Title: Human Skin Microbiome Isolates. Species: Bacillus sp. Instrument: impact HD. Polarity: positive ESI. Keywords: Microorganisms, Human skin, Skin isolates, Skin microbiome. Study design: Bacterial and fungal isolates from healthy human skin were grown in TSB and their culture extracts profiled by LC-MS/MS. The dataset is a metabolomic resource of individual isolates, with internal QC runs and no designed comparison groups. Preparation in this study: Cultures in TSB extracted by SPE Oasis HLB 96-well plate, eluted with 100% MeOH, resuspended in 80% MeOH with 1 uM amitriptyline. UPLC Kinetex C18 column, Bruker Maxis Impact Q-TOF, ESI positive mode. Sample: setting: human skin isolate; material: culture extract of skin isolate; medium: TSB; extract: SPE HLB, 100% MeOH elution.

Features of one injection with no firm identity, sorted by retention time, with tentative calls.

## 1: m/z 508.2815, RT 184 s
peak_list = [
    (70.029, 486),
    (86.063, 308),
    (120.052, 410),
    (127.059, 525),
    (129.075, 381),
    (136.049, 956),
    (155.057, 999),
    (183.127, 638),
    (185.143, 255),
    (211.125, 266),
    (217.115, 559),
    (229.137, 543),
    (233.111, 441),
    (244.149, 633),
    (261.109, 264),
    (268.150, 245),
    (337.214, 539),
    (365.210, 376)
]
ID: Fragments with one fitting formula: 70.029 C3H4NO+.

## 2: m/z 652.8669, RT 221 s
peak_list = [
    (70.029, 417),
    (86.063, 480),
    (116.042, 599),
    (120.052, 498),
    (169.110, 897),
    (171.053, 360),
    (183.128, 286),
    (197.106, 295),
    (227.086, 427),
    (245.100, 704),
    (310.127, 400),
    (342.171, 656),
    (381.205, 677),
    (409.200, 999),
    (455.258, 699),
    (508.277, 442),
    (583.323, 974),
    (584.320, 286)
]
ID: Fragments with one fitting formula: 70.029 C3H4NO+.

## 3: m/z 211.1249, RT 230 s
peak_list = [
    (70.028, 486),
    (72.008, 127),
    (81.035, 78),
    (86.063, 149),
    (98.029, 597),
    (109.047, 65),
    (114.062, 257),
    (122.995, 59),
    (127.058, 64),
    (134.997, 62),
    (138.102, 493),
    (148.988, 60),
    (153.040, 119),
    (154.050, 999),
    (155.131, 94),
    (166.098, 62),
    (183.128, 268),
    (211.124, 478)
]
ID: No confident match or formula.
